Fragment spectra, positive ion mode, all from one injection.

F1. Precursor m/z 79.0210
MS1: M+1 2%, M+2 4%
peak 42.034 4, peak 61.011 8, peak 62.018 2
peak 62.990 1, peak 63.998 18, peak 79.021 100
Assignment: [M+H]+ of C2H6OS, probably Dimethyl sulfoxide, C[S+](C)[O-]. (p = 0.89). It comes off at 2.9 min. Energy setting: 50.
Peak formulas, by exact mass: 79.021 = C2H7OS+ (precursor); 62.990 = CH3OS+ (CH4 lost); 61.011 = C2H5S+ (H2O lost)
Structure candidates for C2H6OS [M+H]+, most likely first: Dimethyl sulfoxide, C[S+](C)[O-]: 0.89; none of these: 0.11

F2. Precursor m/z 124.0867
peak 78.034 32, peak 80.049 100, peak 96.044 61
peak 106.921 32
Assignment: C6H10N3+; most likely C6H9N3 as [M+H]+. No structure assigned. (p = 0.72) The spectrum may be mixed. It comes off at 2.9 min. Energy setting: 50.
Peak formulas, by exact mass: 80.049 = C5H6N+ (CH4N2 lost); 78.034 = C5H4N+ (CH6N2 lost)

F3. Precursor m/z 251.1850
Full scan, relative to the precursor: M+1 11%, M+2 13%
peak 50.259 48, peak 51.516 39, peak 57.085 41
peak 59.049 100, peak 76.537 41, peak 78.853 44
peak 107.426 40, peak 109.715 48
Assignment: The ion is C12H27O5+. A better scan would help confirm this. Some main peaks are unassigned, so the spectrum may be mixed. It comes off at 2.9 min. Energy setting: 50.

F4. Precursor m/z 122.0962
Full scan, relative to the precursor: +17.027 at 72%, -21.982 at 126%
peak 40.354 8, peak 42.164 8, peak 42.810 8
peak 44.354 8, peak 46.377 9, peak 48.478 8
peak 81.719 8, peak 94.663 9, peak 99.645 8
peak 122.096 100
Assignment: Best ion formula, uncertain: C8H12N+. This ion alone may not settle the call. It comes off at 2.9 min. Energy setting: 50.

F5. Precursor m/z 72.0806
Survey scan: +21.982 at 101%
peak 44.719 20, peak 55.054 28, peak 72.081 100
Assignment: The ion is C4H10N+. A better scan would help confirm this. (p = 0.98). It comes off at 2.9 min. Energy setting: 50.
Peak formulas, by exact mass: 72.081 = C4H10N+ (precursor); 55.054 = C4H7+ (NH3 lost)

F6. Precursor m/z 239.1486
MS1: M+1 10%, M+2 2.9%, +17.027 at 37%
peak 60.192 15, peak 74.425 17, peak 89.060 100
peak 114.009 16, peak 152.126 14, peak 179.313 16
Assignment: [M+H]+ of C10H22O6; best candidate, uncertain: pentaethylene glycol, OCCOCCOCCOCCOCCO. (p = 0.51). It comes off at 2.9 min. Energy setting: 50.
Peak formulas, by exact mass: 89.060 = C4H9O2+ (C6H14O4 lost)
Structure candidates for C10H22O6 [M+H]+, most likely first: pentaethylene glycol, OCCOCCOCCOCCOCCO: 0.51; none of these: 0.49

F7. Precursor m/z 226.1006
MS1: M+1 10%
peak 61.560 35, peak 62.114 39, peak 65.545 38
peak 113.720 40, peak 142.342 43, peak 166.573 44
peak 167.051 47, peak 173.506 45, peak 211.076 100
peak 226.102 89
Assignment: The ion is C10H16N3OS+. A better scan would help confirm this. Some main peaks are unassigned, so the spectrum may be mixed. It comes off at 2.9 min. Energy setting: 50.

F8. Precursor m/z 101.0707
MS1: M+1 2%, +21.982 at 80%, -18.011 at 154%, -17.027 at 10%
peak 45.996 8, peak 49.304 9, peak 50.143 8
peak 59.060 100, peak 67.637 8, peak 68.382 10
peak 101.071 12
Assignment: The ion is C4H9N2O+. A better scan would help confirm this. (p = 0.97). It comes off at 2.9 min. Energy setting: 50.
Peak formulas, by exact mass: 101.071 = C4H9N2O+ (precursor); 59.060 = C2H7N2+ (C2H2O lost)

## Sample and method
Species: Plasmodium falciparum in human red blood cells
Acquired on: Thermo Orbitrap Exploris 240
Dose: 41 µM
Strain: PfD7-GFP
Health: infected
Material: red blood cells
Time: 8 h
Run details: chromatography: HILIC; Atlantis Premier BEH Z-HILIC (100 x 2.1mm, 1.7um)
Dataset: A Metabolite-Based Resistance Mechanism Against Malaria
